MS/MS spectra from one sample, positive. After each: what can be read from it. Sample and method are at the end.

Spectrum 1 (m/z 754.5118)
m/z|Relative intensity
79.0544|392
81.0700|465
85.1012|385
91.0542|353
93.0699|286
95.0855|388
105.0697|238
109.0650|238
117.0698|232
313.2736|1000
Ranked ion formulas (unconfirmed): C41H72NO11+ (score 0.14, explains 100%). By mass alone: 117.0698 C9H9+, 109.0650 C7H9O+, 105.0697 C8H9+, 95.0855 C7H11+, 93.0699 C7H9+, 91.0542 C7H7+, 85.1012 C6H13+, 81.0700 C6H9+, 79.0544 C6H7+. Possible markers: 91.0542 (benzyl or tropylium). RT = 9.1 min

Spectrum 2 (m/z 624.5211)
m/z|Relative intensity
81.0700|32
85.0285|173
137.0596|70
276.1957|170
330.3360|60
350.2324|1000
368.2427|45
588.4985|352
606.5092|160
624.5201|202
Best ion formula, uncertain: C37H70NO6+. RT = 9.1 min

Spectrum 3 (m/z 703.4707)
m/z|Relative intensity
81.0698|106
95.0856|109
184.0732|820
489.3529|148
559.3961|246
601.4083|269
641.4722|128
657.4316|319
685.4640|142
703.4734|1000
Losses from the precursor: C2H6O to 657.4316. By mass alone: 95.0856 C7H11+, 81.0698 C6H9+. RT = 9.1 min

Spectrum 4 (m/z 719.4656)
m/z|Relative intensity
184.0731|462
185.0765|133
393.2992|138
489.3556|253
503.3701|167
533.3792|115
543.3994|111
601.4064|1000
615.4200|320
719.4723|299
Unknown. RT = 9.1 min

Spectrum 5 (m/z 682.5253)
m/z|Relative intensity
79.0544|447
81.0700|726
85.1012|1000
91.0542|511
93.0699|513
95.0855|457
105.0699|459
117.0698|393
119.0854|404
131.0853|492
Ranked ion formulas (unconfirmed): C39H72NO8+ (score 0.56, explains 100%). If C39H72NO8+: peaks explained: 131.0853 C10H11+, 119.0854 C9H11+, 117.0698 C9H9+, 105.0699 C8H9+, 95.0855 C7H11+, 93.0699 C7H9+, 91.0542 C7H7+, 85.1012 C6H13+, 81.0700 C6H9+, 79.0544 C6H7+. RT = 9.1 min

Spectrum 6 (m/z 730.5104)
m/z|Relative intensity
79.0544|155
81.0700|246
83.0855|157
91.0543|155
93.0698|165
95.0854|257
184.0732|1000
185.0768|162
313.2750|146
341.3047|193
By mass alone: 95.0854 C7H11+, 93.0698 C7H9+, 91.0543 C7H7+, 83.0855 C6H11+, 81.0700 C6H9+, 79.0544 C6H7+. Possible markers: 91.0543 (benzyl or tropylium). RT = 9.1 min

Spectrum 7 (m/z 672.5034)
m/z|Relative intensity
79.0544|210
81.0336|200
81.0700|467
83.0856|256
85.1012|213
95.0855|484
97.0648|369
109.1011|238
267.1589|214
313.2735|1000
C37H70NO9+; most likely C37H66O9 as [M+NH4]+. No structure assigned. Confidence 0.73. RT = 9.1 min.
Assigned peaks: 313.2735 = C19H37O3+; 267.1589 = C15H23O4+; 109.1011 = C8H13+; 97.0648 = C6H9O+; 95.0855 = C7H11+; 85.1012 = C6H13+; 83.0856 = C6H11+; 81.0700 = C6H9+; 81.0336 = C5H5O+; 79.0544 = C6H7+

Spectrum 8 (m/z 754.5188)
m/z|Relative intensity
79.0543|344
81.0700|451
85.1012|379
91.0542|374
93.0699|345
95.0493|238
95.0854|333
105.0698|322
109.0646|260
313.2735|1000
Ranked ion formulas (unconfirmed): C52H68NO3+ (score 0.09, explains 96%). By mass alone: 105.0698 C8H9+, 95.0854 C7H11+, 95.0493 C6H7O+, 93.0699 C7H9+, 91.0542 C7H7+, 85.1012 C6H13+, 81.0700 C6H9+, 79.0543 C6H7+. Possible markers: 91.0542 (benzyl or tropylium). RT = 9.1 min

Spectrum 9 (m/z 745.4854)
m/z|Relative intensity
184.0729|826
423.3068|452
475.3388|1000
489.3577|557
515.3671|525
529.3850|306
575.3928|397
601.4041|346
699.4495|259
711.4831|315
No confident match or formula. RT = 9.1 min

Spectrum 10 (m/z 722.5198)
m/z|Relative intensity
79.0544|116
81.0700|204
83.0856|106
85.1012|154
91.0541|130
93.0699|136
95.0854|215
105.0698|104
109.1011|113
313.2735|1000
Ranked ion formulas (unconfirmed): C41H72NO9+ (score 0.40, explains 100%). By mass alone: 109.1011 C8H13+, 105.0698 C8H9+, 95.0854 C7H11+, 93.0699 C7H9+, 91.0541 C7H7+, 85.1012 C6H13+, 83.0856 C6H11+, 81.0700 C6H9+, 79.0544 C6H7+. RT = 9.1 min

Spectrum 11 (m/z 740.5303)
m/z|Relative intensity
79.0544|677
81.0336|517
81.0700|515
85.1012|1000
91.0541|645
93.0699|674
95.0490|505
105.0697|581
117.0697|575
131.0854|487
Ranked ion formulas (unconfirmed): C41H74NO10+ (score 0.32, explains 100%). By mass alone: 131.0854 C10H11+, 117.0697 C9H9+, 105.0697 C8H9+, 93.0699 C7H9+, 91.0541 C7H7+, 85.1012 C6H13+, 81.0700 C6H9+, 79.0544 C6H7+. Possible markers: 91.0541 (benzyl or tropylium). RT = 9.1 min

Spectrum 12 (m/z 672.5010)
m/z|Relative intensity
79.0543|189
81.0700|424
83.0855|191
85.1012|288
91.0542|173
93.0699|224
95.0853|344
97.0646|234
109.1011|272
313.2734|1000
C37H70NO9+; most likely C37H66O9 as [M+NH4]+. No structure assigned. Confidence 0.73. RT = 9.1 min.
Assigned peaks: 313.2734 = C19H37O3+; 109.1011 = C8H13+; 97.0646 = C6H9O+; 95.0853 = C7H11+; 93.0699 = C7H9+; 91.0542 = C7H7+; 85.1012 = C6H13+; 83.0855 = C6H11+; 81.0700 = C6H9+; 79.0543 = C6H7+

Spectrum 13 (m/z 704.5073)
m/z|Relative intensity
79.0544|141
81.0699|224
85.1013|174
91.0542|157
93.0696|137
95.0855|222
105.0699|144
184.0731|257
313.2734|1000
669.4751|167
Ranked ion formulas (unconfirmed): C41H70NO8+ (score 0.37, explains 100%). By mass alone: 105.0699 C8H9+, 95.0855 C7H11+, 93.0696 C7H9+, 91.0542 C7H7+, 85.1013 C6H13+, 81.0699 C6H9+, 79.0544 C6H7+. Possible markers: 91.0542 (benzyl or tropylium). RT = 9.1 min

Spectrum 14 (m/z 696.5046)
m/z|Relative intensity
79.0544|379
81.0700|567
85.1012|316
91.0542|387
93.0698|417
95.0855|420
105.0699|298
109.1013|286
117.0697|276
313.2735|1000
Ranked ion formulas (unconfirmed): C39H70NO9+ (score 0.43, explains 100%). By mass alone: 117.0697 C9H9+, 109.1013 C8H13+, 105.0699 C8H9+, 95.0855 C7H11+, 93.0698 C7H9+, 91.0542 C7H7+, 85.1012 C6H13+, 81.0700 C6H9+, 79.0544 C6H7+. Possible markers: 91.0542 (benzyl or tropylium). RT = 9.2 min

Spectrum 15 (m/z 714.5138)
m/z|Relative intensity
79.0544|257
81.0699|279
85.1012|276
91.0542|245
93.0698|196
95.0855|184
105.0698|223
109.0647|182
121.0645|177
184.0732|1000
By mass alone: 105.0698 C8H9+, 95.0855 C7H11+, 93.0698 C7H9+, 91.0542 C7H7+, 85.1012 C6H13+, 81.0699 C6H9+, 79.0544 C6H7+. Possible markers: 91.0542 (benzyl or tropylium). RT = 9.2 min

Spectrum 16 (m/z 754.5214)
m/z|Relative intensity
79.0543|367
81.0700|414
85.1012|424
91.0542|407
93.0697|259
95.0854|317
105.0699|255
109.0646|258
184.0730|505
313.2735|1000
Ranked ion formulas (unconfirmed): C38H77NO11P+ (score 0.14, explains 100%). By mass alone: 105.0699 C8H9+, 95.0854 C7H11+, 93.0697 C7H9+, 91.0542 C7H7+, 85.1012 C6H13+, 81.0700 C6H9+, 79.0543 C6H7+. Possible markers: 91.0542 (benzyl or tropylium). RT = 9.2 min

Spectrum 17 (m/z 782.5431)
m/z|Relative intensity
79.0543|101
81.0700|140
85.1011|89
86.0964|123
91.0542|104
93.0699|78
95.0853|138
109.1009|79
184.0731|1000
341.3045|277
By mass alone: 109.1009 C8H13+, 95.0853 C7H11+, 93.0699 C7H9+, 91.0542 C7H7+, 86.0964 C5H12N+, 85.1011 C6H13+, 81.0700 C6H9+, 79.0543 C6H7+. RT = 9.2 min

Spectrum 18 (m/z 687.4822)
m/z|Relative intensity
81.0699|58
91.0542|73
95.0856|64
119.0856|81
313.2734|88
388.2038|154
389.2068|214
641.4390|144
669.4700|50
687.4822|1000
Losses from the precursor: H2O to 669.4700, C2H6O to 641.4390. By mass alone: 119.0856 C9H11+, 95.0856 C7H11+, 91.0542 C7H7+, 81.0699 C6H9+. Possible markers: 91.0542 (benzyl or tropylium). RT = 9.2 min

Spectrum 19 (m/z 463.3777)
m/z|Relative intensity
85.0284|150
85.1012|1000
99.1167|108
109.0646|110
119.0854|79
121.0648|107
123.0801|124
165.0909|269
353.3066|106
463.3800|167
Best ion formula, uncertain: C29H51O4+. Confidence 0.63. RT = 9.2 min.
Assigned peaks: 463.3800 = C29H51O4+ precursor; 353.3066 = C22H41O3+; 165.0909 = C10H13O2+; 123.0801 = C8H11O+; 121.0648 = C8H9O+; 119.0854 = C9H11+; 109.0646 = C7H9O+; 99.1167 = C7H15+; 85.1012 = C6H13+; 85.0284 = C4H5O2+

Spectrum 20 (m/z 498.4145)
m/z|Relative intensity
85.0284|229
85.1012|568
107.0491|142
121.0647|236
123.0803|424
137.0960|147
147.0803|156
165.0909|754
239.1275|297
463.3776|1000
Ranked ion formulas (unconfirmed): C29H56NO5+ (score 0.76, explains 100%). If C29H56NO5+: peaks explained: 463.3776 C29H51O4+, 239.1275 C13H19O4+, 165.0909 C10H13O2+, 147.0803 C10H11O+, 137.0960 C9H13O+, 123.0803 C8H11O+, 121.0647 C8H9O+, 107.0491 C7H7O+, 85.1012 C6H13+, 85.0284 C4H5O2+. Losses from the precursor: H2O + NH3 to 463.3776. RT = 9.2 min

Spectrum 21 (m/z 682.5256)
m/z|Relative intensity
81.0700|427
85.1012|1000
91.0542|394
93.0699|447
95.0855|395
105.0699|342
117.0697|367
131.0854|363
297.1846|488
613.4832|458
Ranked ion formulas (unconfirmed): C39H72NO8+ (score 0.55, explains 100%). If C39H72NO8+: assigned ions: 297.1846 C20H25O2+, 131.0854 C10H11+, 117.0697 C9H9+, 105.0699 C8H9+, 95.0855 C7H11+, 93.0699 C7H9+, 91.0542 C7H7+, 85.1012 C6H13+, 81.0700 C6H9+. RT = 9.2 min

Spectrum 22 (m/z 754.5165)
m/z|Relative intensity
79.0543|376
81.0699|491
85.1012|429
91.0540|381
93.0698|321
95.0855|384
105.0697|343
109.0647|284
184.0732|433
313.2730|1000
Ranked ion formulas (unconfirmed): C45H73NO6P+ (score 0.10, explains 100%). By mass alone: 105.0697 C8H9+, 95.0855 C7H11+, 93.0698 C7H9+, 91.0540 C7H7+, 85.1012 C6H13+, 81.0699 C6H9+, 79.0543 C6H7+. Possible markers: 91.0540 (benzyl or tropylium). RT = 9.2 min

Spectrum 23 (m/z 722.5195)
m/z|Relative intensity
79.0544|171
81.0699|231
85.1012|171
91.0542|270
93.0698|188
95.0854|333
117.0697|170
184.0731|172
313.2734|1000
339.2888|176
Ranked ion formulas (unconfirmed): C41H72NO9+ (score 0.40, explains 100%). By mass alone: 117.0697 C9H9+, 95.0854 C7H11+, 93.0698 C7H9+, 91.0542 C7H7+, 85.1012 C6H13+, 81.0699 C6H9+, 79.0544 C6H7+. Possible markers: 91.0542 (benzyl or tropylium). RT = 9.2 min

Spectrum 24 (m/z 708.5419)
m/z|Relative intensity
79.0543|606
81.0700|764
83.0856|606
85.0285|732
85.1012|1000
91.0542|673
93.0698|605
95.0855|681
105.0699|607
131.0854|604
Ranked ion formulas (unconfirmed): C41H74NO8+ (score 0.53, explains 100%). Top candidate: [M+H]+ of C41H73NO8. If C41H74NO8+: peaks explained: 131.0854 C10H11+, 105.0699 C8H9+, 95.0855 C7H11+, 93.0698 C7H9+, 91.0542 C7H7+, 85.1012 C6H13+, 85.0285 C4H5O2+, 83.0856 C6H11+, 81.0700 C6H9+, 79.0543 C6H7+. RT = 9.2 min

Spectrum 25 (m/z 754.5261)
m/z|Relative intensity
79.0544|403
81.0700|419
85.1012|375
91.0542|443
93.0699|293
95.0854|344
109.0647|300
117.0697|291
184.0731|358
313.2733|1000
Ranked ion formulas (unconfirmed): C45H72NO8+ (score 0.12, explains 96%). By mass alone: 117.0697 C9H9+, 95.0854 C7H11+, 93.0699 C7H9+, 91.0542 C7H7+, 85.1012 C6H13+, 81.0700 C6H9+, 79.0544 C6H7+. Possible markers: 91.0542 (benzyl or tropylium). RT = 9.2 min

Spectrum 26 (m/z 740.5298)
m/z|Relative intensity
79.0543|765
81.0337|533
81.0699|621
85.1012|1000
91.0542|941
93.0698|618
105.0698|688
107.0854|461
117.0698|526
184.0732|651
Ranked ion formulas (unconfirmed): C41H74NO10+ (score 0.35, explains 100%). By mass alone: 117.0698 C9H9+, 107.0854 C8H11+, 105.0698 C8H9+, 93.0698 C7H9+, 91.0542 C7H7+, 85.1012 C6H13+, 81.0699 C6H9+, 81.0337 C5H5O+, 79.0543 C6H7+. Possible markers: 91.0542 (benzyl or tropylium). RT = 9.2 min

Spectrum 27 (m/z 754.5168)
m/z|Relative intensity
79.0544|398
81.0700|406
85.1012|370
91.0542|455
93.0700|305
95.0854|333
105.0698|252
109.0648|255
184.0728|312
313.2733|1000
By mass alone: 105.0698 C8H9+, 95.0854 C7H11+, 93.0700 C7H9+, 91.0542 C7H7+, 85.1012 C6H13+, 81.0700 C6H9+, 79.0544 C6H7+. Possible markers: 91.0542 (benzyl or tropylium). RT = 9.2 min

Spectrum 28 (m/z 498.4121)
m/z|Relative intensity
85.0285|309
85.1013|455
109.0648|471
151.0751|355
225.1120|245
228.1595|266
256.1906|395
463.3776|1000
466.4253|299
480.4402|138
Ranked ion formulas (unconfirmed): C29H56NO5+ (score 0.37, explains 96%). By mass alone: 85.1013 C6H13+, 85.0285 C4H5O2+. RT = 9.2 min

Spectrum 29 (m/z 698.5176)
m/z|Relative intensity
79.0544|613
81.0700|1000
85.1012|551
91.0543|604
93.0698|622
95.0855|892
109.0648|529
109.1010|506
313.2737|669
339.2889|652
Ranked ion formulas (unconfirmed): C39H72NO9+ (score 0.36, explains 100%). By mass alone: 109.1010 C8H13+, 95.0855 C7H11+, 93.0698 C7H9+, 91.0543 C7H7+, 85.1012 C6H13+, 81.0700 C6H9+, 79.0544 C6H7+. Possible markers: 91.0543 (benzyl or tropylium). RT = 9.3 min

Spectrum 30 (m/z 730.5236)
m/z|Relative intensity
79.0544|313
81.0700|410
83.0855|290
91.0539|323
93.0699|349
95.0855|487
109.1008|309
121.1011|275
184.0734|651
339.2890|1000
Ranked ion formulas (unconfirmed): C43H72NO8+ (score 0.31, explains 100%). By mass alone: 121.1011 C9H13+, 109.1008 C8H13+, 95.0855 C7H11+, 93.0699 C7H9+, 91.0539 C7H7+, 83.0855 C6H11+, 81.0700 C6H9+, 79.0544 C6H7+. Possible markers: 91.0539 (benzyl or tropylium). RT = 9.3 min

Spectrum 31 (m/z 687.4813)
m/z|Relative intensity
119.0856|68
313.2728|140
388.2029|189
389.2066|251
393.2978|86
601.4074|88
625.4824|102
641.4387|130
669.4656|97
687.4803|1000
Losses from the precursor: C2H6O to 641.4387. By mass alone: 119.0856 C9H11+. RT = 9.3 min

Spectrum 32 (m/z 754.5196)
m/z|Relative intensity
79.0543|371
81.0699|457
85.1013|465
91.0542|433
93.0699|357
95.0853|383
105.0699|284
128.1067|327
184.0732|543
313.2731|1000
By mass alone: 105.0699 C8H9+, 95.0853 C7H11+, 93.0699 C7H9+, 91.0542 C7H7+, 85.1013 C6H13+, 81.0699 C6H9+, 79.0543 C6H7+. Possible markers: 91.0542 (benzyl or tropylium). RT = 9.3 min

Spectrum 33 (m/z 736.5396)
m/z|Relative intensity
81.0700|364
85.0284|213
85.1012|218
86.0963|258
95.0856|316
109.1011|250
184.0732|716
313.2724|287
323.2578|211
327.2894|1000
Tentatively the lipid SM 35:3;O2 (C40H77N2O6P, [M+Na]+). The selected precursor is its M+1 isotope peak. Confidence 0.62. RT = 9.3 min

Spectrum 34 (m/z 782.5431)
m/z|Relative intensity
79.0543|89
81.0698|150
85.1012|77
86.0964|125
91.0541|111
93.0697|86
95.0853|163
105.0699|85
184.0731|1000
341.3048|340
By mass alone: 105.0699 C8H9+, 95.0853 C7H11+, 93.0697 C7H9+, 91.0541 C7H7+, 86.0964 C5H12N+, 85.1012 C6H13+, 81.0698 C6H9+, 79.0543 C6H7+. RT = 9.3 min

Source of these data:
Organism: Tunicata
Instrument: 6545 Q-TOF LC/MS
Preparation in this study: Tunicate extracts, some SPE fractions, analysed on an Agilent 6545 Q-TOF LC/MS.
Material: tunicate
Method: Agilent 6545 Q-TOF LC/MS
Title: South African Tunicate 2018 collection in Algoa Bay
